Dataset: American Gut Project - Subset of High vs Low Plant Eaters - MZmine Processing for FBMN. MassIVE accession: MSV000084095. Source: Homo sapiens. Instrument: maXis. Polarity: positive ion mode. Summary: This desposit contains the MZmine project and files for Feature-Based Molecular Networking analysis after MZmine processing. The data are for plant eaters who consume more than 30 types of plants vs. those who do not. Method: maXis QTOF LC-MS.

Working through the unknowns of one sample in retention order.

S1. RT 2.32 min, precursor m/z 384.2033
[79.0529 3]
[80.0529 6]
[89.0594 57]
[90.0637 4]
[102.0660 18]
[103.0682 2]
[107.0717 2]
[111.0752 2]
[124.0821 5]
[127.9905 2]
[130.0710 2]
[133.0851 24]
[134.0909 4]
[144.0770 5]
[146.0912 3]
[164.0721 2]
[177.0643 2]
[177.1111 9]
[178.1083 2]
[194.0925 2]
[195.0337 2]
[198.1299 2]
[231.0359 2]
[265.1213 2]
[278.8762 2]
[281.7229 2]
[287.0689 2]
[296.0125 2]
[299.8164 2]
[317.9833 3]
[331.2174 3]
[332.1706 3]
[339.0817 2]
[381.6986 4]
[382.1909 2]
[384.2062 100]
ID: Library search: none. No formula scored well. Low-mass fragments fit 146.0912 C5H12N3O2+, 89.0594 C4H9O2+. Possible markers: 89.0594 (polyethylene glycol unit).

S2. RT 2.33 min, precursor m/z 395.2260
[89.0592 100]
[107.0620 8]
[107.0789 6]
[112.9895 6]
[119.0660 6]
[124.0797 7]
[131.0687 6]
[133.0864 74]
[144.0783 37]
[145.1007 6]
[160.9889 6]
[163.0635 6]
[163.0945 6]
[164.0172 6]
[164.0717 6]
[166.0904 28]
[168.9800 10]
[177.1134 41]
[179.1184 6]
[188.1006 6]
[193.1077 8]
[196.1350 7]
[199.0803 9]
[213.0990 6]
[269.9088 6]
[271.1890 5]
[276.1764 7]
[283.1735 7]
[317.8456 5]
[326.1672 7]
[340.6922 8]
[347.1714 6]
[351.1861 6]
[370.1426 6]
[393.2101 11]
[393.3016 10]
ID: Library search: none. No formula scored well. Low-mass fragments fit 145.1007 C11H13+, 133.0864 C6H13O3+, 89.0592 C4H9O2+. Possible markers: 133.0864 (polyethylene glycol unit), 89.0592 (polyethylene glycol unit).

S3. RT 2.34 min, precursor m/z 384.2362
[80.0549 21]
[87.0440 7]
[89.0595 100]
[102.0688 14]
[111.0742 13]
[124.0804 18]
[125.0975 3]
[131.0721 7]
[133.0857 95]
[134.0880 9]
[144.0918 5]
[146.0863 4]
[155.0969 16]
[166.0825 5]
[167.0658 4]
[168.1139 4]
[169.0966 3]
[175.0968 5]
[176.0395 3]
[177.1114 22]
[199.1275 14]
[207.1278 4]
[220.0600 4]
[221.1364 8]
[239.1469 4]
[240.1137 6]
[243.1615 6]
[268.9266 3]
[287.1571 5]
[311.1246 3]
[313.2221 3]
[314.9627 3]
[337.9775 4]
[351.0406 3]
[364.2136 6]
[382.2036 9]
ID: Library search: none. Tentative formulas, best first: C20H34NO6+ 0.11. Low-mass fragments fit 133.0857 C6H13O3+, 89.0595 C4H9O2+, 87.0440 C4H7O2+. Possible markers: 133.0857 (polyethylene glycol unit), 89.0595 (polyethylene glycol unit).

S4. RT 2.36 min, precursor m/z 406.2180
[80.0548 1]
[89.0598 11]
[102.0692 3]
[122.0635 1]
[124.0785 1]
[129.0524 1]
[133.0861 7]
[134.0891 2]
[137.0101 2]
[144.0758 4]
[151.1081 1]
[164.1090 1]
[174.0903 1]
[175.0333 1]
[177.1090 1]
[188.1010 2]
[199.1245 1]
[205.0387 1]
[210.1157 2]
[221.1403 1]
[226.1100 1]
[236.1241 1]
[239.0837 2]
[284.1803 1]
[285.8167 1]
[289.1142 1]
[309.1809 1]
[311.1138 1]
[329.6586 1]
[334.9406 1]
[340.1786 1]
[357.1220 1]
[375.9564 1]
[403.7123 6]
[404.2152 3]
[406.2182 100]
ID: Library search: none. No formula scored well. Low-mass fragments fit 144.0758 C5H10N3O2+, 133.0861 C6H13O3+, 89.0598 C4H9O2+. Possible markers: 133.0861 (polyethylene glycol unit), 89.0598 (polyethylene glycol unit).

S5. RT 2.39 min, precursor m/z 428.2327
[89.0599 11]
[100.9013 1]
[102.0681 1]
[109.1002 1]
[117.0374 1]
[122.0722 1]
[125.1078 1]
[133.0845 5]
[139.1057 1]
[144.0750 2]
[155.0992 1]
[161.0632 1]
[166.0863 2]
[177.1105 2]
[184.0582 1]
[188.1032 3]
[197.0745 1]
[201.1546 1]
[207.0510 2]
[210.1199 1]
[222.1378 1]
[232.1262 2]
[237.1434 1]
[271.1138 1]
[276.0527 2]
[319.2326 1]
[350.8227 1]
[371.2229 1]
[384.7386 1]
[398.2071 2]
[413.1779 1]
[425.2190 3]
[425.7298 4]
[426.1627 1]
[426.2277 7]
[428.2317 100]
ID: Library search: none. No formula scored well. Low-mass fragments fit 125.1078 C7H13N2+, 109.1002 C8H13+, 89.0599 C4H9O2+. Possible markers: 89.0599 (polyethylene glycol unit).

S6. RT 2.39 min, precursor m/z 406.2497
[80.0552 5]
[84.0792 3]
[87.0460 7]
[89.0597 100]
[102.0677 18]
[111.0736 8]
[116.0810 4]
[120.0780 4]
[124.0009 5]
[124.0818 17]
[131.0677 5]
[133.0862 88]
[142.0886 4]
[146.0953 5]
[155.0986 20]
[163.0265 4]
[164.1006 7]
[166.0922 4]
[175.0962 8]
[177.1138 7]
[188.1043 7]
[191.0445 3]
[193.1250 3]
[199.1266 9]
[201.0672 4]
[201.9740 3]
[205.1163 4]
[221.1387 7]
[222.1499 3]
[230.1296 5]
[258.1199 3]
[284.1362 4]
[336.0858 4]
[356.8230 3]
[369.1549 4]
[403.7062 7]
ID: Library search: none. No formula scored well. Low-mass fragments fit 146.0953 C10H12N+, 133.0862 C6H13O3+, 89.0597 C4H9O2+. Possible markers: 133.0862 (polyethylene glycol unit), 89.0597 (polyethylene glycol unit).

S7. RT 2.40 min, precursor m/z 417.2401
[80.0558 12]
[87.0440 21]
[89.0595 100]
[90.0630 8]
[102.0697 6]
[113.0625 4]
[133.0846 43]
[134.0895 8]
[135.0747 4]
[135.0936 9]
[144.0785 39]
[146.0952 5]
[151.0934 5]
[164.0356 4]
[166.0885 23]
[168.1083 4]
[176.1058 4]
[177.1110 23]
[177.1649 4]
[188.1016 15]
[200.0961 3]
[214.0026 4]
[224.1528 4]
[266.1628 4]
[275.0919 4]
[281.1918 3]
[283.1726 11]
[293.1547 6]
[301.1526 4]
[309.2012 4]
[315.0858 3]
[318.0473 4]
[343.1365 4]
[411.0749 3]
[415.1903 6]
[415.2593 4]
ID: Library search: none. No formula scored well. Low-mass fragments fit 89.0595 C4H9O2+, 87.0440 C4H7O2+. Possible markers: 89.0595 (polyethylene glycol unit).

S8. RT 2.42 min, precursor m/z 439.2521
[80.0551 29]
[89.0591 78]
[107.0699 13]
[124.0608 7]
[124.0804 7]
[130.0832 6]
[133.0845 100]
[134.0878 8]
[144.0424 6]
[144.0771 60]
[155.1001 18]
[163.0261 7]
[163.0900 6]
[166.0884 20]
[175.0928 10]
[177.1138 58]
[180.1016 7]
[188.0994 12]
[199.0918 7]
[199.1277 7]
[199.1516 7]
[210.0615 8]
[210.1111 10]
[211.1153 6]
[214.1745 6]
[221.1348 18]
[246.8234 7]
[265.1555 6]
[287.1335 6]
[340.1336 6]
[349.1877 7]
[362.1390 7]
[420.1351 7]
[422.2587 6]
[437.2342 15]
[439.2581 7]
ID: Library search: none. No formula scored well. Low-mass fragments fit 107.0699 C4H11O3+, 89.0591 C4H9O2+. Possible markers: 89.0591 (polyethylene glycol unit).

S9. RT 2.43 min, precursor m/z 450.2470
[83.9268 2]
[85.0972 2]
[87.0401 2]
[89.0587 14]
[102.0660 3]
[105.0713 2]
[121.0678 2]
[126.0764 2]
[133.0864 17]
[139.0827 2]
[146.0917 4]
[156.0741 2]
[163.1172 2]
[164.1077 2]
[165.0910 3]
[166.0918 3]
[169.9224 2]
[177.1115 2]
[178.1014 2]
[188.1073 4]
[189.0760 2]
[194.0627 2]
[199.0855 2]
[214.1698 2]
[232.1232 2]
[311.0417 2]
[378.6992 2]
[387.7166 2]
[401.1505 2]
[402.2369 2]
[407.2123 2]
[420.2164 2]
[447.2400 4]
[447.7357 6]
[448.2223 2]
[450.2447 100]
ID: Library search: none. No formula scored well. Low-mass fragments fit 146.0917 C5H12N3O2+, 133.0864 C6H13O3+, 89.0587 C4H9O2+. Possible markers: 133.0864 (polyethylene glycol unit), 89.0587 (polyethylene glycol unit).

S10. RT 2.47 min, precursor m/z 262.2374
[88.0773 2]
[102.0889 1]
[112.0887 2]
[116.0717 1]
[120.0837 2]
[121.0653 2]
[126.0929 1]
[126.9778 1]
[133.0492 1]
[141.9695 1]
[145.0865 2]
[147.0911 1]
[158.0798 1]
[171.9232 2]
[172.9543 1]
[174.1866 1]
[175.1907 1]
[181.0360 2]
[183.0367 1]
[191.1013 1]
[197.1695 2]
[198.9957 1]
[200.2003 18] = C12H26NO+ (C2H6O2 lost)
[201.2085 2]
[203.8770 1]
[215.1217 1]
[218.2090 1]
[228.1269 1]
[229.1471 3]
[233.0332 1]
[235.1708 2]
[237.9481 1]
[243.1573 2]
[246.1066 2]
[254.1544 2]
[262.2373 100] = precursor
ID: Ion formula probably C14H32NO3+.

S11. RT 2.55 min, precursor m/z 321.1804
[77.0412 13]
[81.0707 12]
[86.0971 14] = C5H12N+
[108.0800 63] = C7H10N+
[124.0705 17]
[126.0919 20] = C7H12NO+ (C10H13NO3 lost)
[134.0597 48] = C8H8NO+ (C9H17NO3 lost)
[135.0686 14]
[136.0752 72] = C8H10NO+ (C9H15NO3 lost)
[148.0758 95] = C9H10NO+ (C8H15NO3 lost)
[149.0825 20] = C9H11NO+•
[150.0917 64] = C9H12NO+ (C8H13NO3 lost)
[152.0672 13]
[164.0668 15]
[166.0857 53] = C9H12NO2+ (C8H13NO2 lost)
[168.1027 100]
[178.0857 78] = C10H12NO2+ (C7H13NO2 lost)
[193.2046 11]
[194.0800 50] = C10H12NO3+ (C7H13NO lost)
[196.0983 59]
[197.1012 13]
[207.1413 10]
[215.1304 23] = C14H17NO+•
[233.1779 11] = C15H23NO+•
[258.1127 25] = C15H16NO3+ (C2H9NO lost)
[275.1726 27]
[276.1742 11]
[291.1677 11]
[292.1686 11]
[293.1848 61] = C16H25N2O3+ (CO lost)
[294.1558 13] = C15H22N2O4+•
[301.1549 48]
[302.1486 11]
[303.1671 21]
[304.1190 11]
[304.1602 11]
ID: Ion formula probably C17H25N2O4+.

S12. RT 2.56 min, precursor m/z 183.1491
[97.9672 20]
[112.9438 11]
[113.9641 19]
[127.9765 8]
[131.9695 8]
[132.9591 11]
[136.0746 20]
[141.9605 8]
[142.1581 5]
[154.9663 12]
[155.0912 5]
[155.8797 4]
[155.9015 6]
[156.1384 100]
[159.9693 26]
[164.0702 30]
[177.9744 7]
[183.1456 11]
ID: The ion is C10H19N2O+. This scan alone may not settle the call. Some main peaks are unassigned, so the spectrum may be mixed.

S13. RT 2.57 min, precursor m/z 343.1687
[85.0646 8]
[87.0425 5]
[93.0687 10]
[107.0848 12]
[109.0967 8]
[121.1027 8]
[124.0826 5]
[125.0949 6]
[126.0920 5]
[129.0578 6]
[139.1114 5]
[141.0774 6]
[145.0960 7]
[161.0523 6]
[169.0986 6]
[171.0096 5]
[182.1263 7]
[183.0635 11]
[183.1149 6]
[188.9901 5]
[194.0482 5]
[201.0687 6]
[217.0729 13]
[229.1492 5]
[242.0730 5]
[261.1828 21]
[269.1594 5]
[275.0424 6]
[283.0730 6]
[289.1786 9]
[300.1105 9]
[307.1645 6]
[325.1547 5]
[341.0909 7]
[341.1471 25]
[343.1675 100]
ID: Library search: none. No formula scored well. Low-mass fragments fit 145.0960 C6H13N2O2+, 107.0848 C8H11+.

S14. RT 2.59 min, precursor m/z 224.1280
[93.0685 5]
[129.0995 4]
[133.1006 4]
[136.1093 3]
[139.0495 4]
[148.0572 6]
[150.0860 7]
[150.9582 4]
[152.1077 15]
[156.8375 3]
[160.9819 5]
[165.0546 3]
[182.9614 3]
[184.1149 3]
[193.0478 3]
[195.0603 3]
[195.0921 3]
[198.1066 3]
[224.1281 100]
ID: Ion formula probably C12H18NO3+. The call may need more than this one scan.

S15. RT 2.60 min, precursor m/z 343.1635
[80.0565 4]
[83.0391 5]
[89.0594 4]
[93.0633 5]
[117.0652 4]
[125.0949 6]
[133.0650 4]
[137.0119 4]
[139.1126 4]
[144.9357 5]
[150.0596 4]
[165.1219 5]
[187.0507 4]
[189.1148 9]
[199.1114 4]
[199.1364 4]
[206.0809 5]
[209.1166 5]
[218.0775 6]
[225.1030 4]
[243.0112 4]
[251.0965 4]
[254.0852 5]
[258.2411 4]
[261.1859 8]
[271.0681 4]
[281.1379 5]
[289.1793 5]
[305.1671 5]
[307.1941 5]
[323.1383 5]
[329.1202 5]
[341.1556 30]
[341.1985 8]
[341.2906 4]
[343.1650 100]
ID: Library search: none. No formula scored well. Low-mass fragments fit 117.0652 C4H9N2O2+, 89.0594 C4H9O2+.

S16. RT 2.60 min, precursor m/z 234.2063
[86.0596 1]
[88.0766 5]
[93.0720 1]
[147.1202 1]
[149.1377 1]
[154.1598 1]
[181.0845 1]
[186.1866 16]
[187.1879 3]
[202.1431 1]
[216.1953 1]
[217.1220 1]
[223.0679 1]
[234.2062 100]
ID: The ion is C12H28NO3+. This scan alone may not settle the call.
